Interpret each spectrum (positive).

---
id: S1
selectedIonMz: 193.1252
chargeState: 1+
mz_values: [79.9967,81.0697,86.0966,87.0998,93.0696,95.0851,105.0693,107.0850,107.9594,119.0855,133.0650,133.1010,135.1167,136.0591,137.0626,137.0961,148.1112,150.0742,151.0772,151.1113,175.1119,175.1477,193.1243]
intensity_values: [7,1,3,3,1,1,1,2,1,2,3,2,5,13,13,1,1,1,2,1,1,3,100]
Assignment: Losses from the precursor: C3H6 to 151.0772, C4H8 to 137.0626. It comes off at 3.2 min.

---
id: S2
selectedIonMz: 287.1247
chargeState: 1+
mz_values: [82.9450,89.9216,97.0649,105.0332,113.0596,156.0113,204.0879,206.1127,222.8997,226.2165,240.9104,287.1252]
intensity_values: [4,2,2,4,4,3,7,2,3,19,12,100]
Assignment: Ion formula probably C15H20NaO4+. This scan alone may not settle the call. It comes off at 3.8 min.

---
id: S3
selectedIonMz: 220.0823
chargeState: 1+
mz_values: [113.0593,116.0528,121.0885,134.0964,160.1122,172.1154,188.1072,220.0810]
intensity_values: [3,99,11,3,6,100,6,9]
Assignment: Candidate ion formulas, none certain: C9H18NOS2+ 0.72. The first would be C9H17NOS2 as [M+H]+. If C9H18NOS2+: assigned ions: 172.1154 C9H18NS+, 116.0528 C5H10NS+. It comes off at 3.9 min.

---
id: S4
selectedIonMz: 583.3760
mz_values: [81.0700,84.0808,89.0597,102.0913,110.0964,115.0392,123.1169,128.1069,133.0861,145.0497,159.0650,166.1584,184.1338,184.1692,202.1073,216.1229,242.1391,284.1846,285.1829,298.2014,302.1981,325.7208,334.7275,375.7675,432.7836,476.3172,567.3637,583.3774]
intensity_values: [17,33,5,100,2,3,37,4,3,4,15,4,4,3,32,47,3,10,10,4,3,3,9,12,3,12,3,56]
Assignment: Low-mass fragments fit 123.1169 C9H15+, 102.0913 C5H12NO+, 84.0808 C5H10N+, 81.0700 C6H9+. Often a marker: 84.0808 (lysine or pipecolate immonium); isomers are possible. It comes off at 3.9 min.

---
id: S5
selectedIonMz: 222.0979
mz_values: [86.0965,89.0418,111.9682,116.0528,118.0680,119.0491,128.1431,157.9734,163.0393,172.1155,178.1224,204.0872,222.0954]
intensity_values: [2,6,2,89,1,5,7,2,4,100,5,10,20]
ion: [null,"C4H9S+ loss of C5H11NOS",null,"C5H10NS+ loss of C4H10OS",null,null,"C8H18N+ loss of CH2OS2",null,null,"C9H18NS+ loss of H2OS",null,"C9H18NS2+ loss of H2O","precursor"]
Assignment: Tentatively hydroxy N,N-dibutylcarbamodithioate, CCCCN(CCCC)C(=S)SO (C9H19NOS2, [M+H]+). Confidence 0.53. It comes off at 5.0 min.
Candidates for C9H19NOS2 [M+H]+, with the chance of each: hydroxy N,N-dibutylcarbamodithioate, CCCCN(CCCC)C(=S)SO, p=0.53 | other, p=0.47

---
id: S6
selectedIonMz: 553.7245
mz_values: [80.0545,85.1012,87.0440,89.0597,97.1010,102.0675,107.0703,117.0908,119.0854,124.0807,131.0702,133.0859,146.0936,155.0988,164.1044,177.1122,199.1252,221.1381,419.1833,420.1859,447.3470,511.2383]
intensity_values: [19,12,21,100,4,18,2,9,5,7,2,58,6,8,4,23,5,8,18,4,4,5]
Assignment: Low-mass fragments fit 133.0859 C6H13O3+, 119.0854 C9H11+, 117.0908 C6H13O2+, 89.0597 C4H9O2+, 87.0440 C4H7O2+, 85.1012 C6H13+. Often a marker: 133.0859 (polyethylene glycol unit), 89.0597 (polyethylene glycol unit); isomers are possible. It comes off at 6.5 min.

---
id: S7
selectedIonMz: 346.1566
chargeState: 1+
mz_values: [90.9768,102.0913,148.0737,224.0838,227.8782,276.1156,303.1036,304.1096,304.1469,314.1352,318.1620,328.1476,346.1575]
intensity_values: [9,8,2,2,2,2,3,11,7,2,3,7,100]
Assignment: Losses from the precursor: CO to 318.1620, C2H2O to 304.1469, C3H6 to 304.1096. Low-mass fragments fit 102.0913 C5H12NO+. It comes off at 6.9 min.

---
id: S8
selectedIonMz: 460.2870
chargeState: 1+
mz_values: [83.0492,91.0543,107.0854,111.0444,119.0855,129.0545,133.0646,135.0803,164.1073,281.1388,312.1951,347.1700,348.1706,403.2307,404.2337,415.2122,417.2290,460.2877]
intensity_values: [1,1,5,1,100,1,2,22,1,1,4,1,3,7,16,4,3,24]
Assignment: Candidate ion formulas, none certain: C27H42NO3S+ 0.59. The first would be C27H41NO3S as [M+H]+. If C27H42NO3S+: fragments: 403.2307 C24H35O3S+, 312.1951 C20H26NO2+, 135.0803 C9H11O+, 119.0855 C9H11+, 107.0854 C8H11+. It comes off at 6.9 min.

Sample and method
Sample origin: Homo sapiens
Mass spectrometer: Q Exactive
Method: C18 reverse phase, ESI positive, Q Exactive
Material: tooth powder
Extract: methanol-water (1:1)
Clinical group: no disease reported
Title: phase2 1000 teeth
